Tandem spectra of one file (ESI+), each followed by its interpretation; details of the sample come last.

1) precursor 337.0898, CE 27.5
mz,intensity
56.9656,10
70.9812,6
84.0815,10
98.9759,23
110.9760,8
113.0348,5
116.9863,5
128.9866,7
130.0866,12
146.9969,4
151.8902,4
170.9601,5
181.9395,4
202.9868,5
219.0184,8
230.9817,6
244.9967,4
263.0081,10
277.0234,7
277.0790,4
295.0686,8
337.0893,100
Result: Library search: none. No formula scored well. Low-mass fragments fit 130.0866 C6H12NO2+, 113.0348 C4H5N2O2+.

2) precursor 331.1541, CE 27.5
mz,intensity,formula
91.0548,18,C7H7+
98.9847,100,
107.0496,13,C7H7O+
119.0494,10,C8H7O+
129.0701,9,C10H9+
137.0599,42,C8H9O2+
139.0390,11,C7H7O3+
149.0601,9,C9H9O2+
151.0756,47,C9H11O2+
157.0652,6,C11H9O+
161.0600,9,C10H9O2+
163.0755,12,C10H11O2+
165.0694,6,C13H9+
167.0856,11,C13H11+
176.9893,7,
189.0912,19,C12H13O2+
195.0291,8,C9H7O5+
195.0806,12,C14H11O+
221.0957,6,C16H13O+
223.0755,5,
227.1066,14,C15H15O2+
253.0867,7,C16H13O3+
253.1228,6,C17H17O2+
255.1020,15,C16H15O3+
285.0765,6,
285.1129,11,C17H17O4+
287.1281,20,C17H19O4+
313.1444,7,C19H21O4+
Result: Ion C19H23O5+, likely [M+H]+ of C19H22O5; structure open. (p = 0.84).

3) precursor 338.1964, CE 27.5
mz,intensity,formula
55.0551,11,C4H7+
57.0344,5,C3H5O+
67.0551,69,C5H7+
69.0707,7,C5H9+
79.0549,25,C6H7+
81.0706,45,C6H9+
83.0499,4,C5H7O+
91.0548,20,C7H7+
93.0704,30,C7H9+
95.0497,11,C6H7O+
95.0861,100,C7H11+
96.0449,39,C5H6NO+
105.0704,20,C8H9+
107.0861,11,C8H11+
109.1016,48,C8H13+
114.0553,22,C5H8NO2+
119.0859,28,C9H11+
121.1013,7,C9H13+
123.0805,6,C8H11O+
133.1012,6,C10H13+
135.1170,10,C10H15+
137.0961,11,C9H13O+
142.0500,11,C6H8NO3+
151.1482,30,C11H19+
160.0606,41,C6H10NO4+
161.1324,9,C12H17+
179.1432,23,C12H19O+
338.1960,28,C18H28NO5+ precursor
Result: Ion C18H28NO5+, likely [M+H]+ of C18H27NO5; structure open. (p = 0.84).

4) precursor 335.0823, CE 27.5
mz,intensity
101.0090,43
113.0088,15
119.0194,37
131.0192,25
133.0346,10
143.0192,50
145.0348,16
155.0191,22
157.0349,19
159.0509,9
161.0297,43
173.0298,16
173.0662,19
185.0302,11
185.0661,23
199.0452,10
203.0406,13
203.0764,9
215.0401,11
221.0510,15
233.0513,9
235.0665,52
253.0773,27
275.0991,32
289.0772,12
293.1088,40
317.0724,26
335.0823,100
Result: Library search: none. No formula scored well. Precursor loses H2O to 317.0724, C5H8O4 to 203.0406, C6H10O5 to 173.0298, C6H12O6 to 155.0191.

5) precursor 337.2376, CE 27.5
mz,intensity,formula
55.0551,25,C4H7+
67.0551,54,C5H7+
69.0707,83,C5H9+
79.0549,45,C6H7+
81.0706,100,C6H9+
85.0655,40,C5H9O+
91.0549,41,C7H7+
93.0704,76,C7H9+
95.0498,15,C6H7O+
95.0861,68,C7H11+
97.0653,26,C6H9O+
99.0810,20,C6H11O+
105.0703,61,C8H9+
107.0861,62,C8H11+
109.1015,25,C8H13+
119.0859,43,C9H11+
121.1015,30,C9H13+
125.0964,19,C8H13O+
131.0857,20,C10H11+
133.1013,25,C10H13+
139.1121,14,C9H15O+
145.1011,17,C11H13+
147.1169,35,C11H15+
149.1326,19,C11H17+
175.1120,18,C12H15O+
301.2163,35,C20H29O2+
319.2272,32,C20H31O3+
337.2375,49,C20H33O4+ precursor
Result: Ion C20H33O4+, likely [M+H]+ of C20H32O4; structure open. (p = 0.79).

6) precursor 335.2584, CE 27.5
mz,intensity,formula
53.0395,7,C4H5+
55.0552,21,C4H7+
57.0344,24,C3H5O+
67.0551,96,C5H7+
69.0708,21,C5H9+
79.0550,54,C6H7+
81.0707,93,C6H9+
83.0863,10,C6H11+
91.0549,20,C7H7+
93.0705,58,C7H9+
95.0862,67,C7H11+
97.1016,7,C7H13+
105.0705,20,C8H9+
107.0861,29,C8H11+
109.1017,30,C8H13+
119.0862,15,C9H11+
121.1016,21,C9H13+
123.1173,10,C9H15+
131.0859,14,C10H11+
133.1015,11,C10H13+
135.1173,13,C10H15+
145.1012,7,C11H13+
149.1330,9,C11H17+
159.1173,7,C12H15+
161.1329,6,C12H17+
173.1324,6,C13H17+
261.2223,8,C18H29O+
335.2584,100,C21H35O3+ precursor
Result: Tentatively the lipid MG 18:3 (C21H36O4, [M+H-H2O]+). (p = 0.60).

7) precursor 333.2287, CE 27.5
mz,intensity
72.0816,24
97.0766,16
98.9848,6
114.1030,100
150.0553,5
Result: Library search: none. Tentative formulas, best first: C18H29N4O2+ 0.24. Low-mass fragments fit 114.1030 C5H12N3+, 97.0766 C5H9N2+.

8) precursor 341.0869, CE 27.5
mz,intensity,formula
179.0341,100,C9H7O4+
207.0768,9,
Result: [M+H]+ of C15H16O9; a weak lead is Esculin, O=c1ccc2cc(OC3OC(CO)C(O)C(O)C3O)c(O)cc2o1 or something close to it. (p = 0.50).

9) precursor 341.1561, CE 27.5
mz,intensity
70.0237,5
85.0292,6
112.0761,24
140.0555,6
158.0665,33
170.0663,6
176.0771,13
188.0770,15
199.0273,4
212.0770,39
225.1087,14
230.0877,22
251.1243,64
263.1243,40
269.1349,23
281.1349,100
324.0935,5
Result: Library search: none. Tentative formulas, best first: C12H25N2O9+ 0.14. Precursor loses C2H4O2 to 281.1349. Low-mass fragments fit 112.0761 C6H10NO+.

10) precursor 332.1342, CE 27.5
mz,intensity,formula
69.0343,5,C4H5O+
85.0292,7,C4H5O2+
106.0658,4,C7H8N+
108.0813,100,C7H10N+
123.0683,4,
124.0761,16,C7H10NO+
134.0603,11,C8H8NO+
136.0760,13,C8H10NO+
152.0708,68,C8H10NO2+
170.0814,7,C8H12NO3+
314.1234,39,C14H20NO7+
332.1342,51,C14H22NO8+ precursor
Result: [M+H]+ of C14H21NO8; a weak lead is Pyridoxine + O-Hex, Cc1ncc(COC2OC(CO)C(O)C(O)C2O)c(CO)c1O or something close to it. Likely class: Pyridines and derivatives. (p = 0.68).
Ranked candidates for C14H21NO8 [M+H]+: Pyridoxine + O-Hex, Cc1ncc(COC2OC(CO)C(O)C(O)C2O)c(CO)c1O 24%; Cc1ncc(COCC2OC(O)C(O)C(O)C2O)c(CO)c1O 6%; Cc1ncc(COC2(CO)OC(CO)C(O)C2O)c(CO)c1O 4%; something else 66%

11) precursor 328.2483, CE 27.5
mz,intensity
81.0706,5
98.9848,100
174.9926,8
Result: Ion C18H34NO4+, likely [M+NH4]+ of C18H30O4; structure open. Much of the strong signal is not assigned to this ion.

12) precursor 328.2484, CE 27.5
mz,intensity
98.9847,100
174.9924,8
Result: Ion C18H34NO4+, likely [M+NH4]+ of C18H30O4; structure open. Much of the strong signal is not assigned to this ion.

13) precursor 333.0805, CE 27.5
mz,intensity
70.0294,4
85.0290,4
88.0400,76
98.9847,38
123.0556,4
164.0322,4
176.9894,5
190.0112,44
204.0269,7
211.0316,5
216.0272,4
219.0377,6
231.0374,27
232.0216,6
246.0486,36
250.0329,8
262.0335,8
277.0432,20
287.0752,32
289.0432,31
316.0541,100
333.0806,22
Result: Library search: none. Tentative formulas, best first: C12H14N4NaO6+ 0.54. If right, neutral C12H14N4O6, [M+Na]+. Under C12H14N4NaO6+: assigned ions: 316.0541 C12H11N3NaO6+, 289.0432 C11H10N2NaO6+, 287.0752 C11H12N4NaO4+, 277.0432 C10H10N2NaO6+, 250.0329 C9H9NNaO6+, 246.0486 C9H9N3NaO4+, 232.0216 C9H7NNaO5+, 231.0374 C9H8N2NaO4+, 219.0377 C8H8N2NaO4+, 216.0272 C9H7NNaO4+, 204.0269 C8H7NNaO4+, 190.0112 C7H5NNaO4+, 164.0322 C6H7NNaO3+, 123.0556 C6H7N2O+, 88.0400 C3H6NO2+, 85.0290 C4H5O2+, 70.0294 C3H4NO+. Precursor loses NH3 to 316.0541, CH2O2 to 287.0752.

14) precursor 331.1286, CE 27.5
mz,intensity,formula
58.9959,4,
69.0707,6,C5H9+
76.0222,6,
79.0550,5,C6H7+
81.0705,18,C6H9+
83.0610,9,C4H7N2+
87.0270,7,
94.0657,15,C6H8N+
98.9847,61,
110.0603,4,C6H8NO+
122.0603,27,C7H8NO+
129.0660,15,C5H9N2O2+
140.0706,37,C7H10NO2+
144.0445,8,C9H6NO+
146.0600,16,C9H8NO+
148.0757,7,C9H10NO+
156.0842,9,
157.0684,6,
162.0553,4,C9H8NO2+
172.0394,24,C10H6NO2+
174.0947,7,
190.0499,100,C10H8NO3+
192.0652,7,C10H10NO3+
233.0585,5,
246.0438,5,
313.1189,6,C17H17N2O4+
331.1312,24,C17H19N2O5+ precursor
Result: Ion formula probably C17H19N2O5+. (p = 0.51).

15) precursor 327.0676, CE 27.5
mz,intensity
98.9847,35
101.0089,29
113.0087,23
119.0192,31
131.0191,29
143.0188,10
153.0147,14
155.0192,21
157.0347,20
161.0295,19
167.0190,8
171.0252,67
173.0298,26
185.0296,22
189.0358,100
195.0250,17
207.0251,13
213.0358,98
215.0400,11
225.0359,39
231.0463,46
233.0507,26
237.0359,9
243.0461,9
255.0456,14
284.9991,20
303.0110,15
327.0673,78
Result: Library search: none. Tentative formulas, best first: C9H15N2O11+ 0.15. Precursor loses C5H8O4 to 195.0250.

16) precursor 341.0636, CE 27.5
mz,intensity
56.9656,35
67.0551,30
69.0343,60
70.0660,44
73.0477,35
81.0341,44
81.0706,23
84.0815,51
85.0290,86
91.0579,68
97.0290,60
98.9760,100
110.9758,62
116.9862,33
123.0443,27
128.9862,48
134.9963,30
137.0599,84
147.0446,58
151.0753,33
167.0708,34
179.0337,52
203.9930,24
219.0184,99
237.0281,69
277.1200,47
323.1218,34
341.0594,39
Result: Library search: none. No formula scored well. Low-mass fragments fit 167.0708 C9H11O3+, 137.0599 C8H9O2+, 123.0443 C7H7O2+, 97.0290 C5H5O2+, 85.0290 C4H5O2+, 81.0341 C5H5O+.

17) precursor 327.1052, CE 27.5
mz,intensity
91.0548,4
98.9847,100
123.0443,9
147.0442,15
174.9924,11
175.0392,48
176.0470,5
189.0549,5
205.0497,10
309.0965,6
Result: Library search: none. Tentative formulas, best first: C13H20NaO8+ 0.80. If right, neutral C13H20O8, [M+Na]+. Under C13H20NaO8+: main product ions: 205.0497 C11H9O4+, 189.0549 C11H9O3+, 175.0392 C10H7O3+, 147.0442 C9H7O2+, 123.0443 C7H7O2+, 91.0548 C7H7+.

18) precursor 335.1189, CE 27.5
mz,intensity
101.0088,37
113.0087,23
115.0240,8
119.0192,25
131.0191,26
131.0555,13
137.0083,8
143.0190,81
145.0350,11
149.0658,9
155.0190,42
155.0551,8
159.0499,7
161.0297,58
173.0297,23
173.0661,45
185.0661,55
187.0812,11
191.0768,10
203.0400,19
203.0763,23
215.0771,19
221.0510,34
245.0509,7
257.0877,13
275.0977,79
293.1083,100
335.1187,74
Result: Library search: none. No formula scored well. Precursor loses C2H2O to 293.1083, C2H4O2 to 275.0977, C5H8O4 to 203.0763, C6H10O5 to 173.0661.

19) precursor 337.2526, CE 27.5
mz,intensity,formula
55.0551,46,C4H7+
57.0344,23,C3H5O+
67.0551,91,C5H7+
69.0707,60,C5H9+
79.0550,34,C6H7+
81.0706,100,C6H9+
83.0863,26,C6H11+
91.0549,23,C7H7+
93.0705,35,C7H9+
95.0861,83,C7H11+
97.1017,14,C7H13+
105.0704,36,C8H9+
107.0859,24,C8H11+
109.1017,38,C8H13+
119.0859,37,C9H11+
121.1015,36,C9H13+
123.1172,27,C9H15+
131.0856,14,C10H11+
133.1015,21,C10H13+
135.1169,12,C10H15+
143.0859,12,C11H11+
145.1015,22,C11H13+
147.1170,11,C11H15+
157.1012,18,C12H13+
159.1171,11,C12H15+
171.1173,12,C13H15+
183.1170,11,C14H15+
197.1330,14,C15H17+
Result: Ion formula probably C24H33O+. (p = 0.56).

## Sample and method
Source given for the study: Saraca dives
Instrument: Q Exactive
Title: Reference metabolome of Saraca dives, several tissues, redundant spectra removed
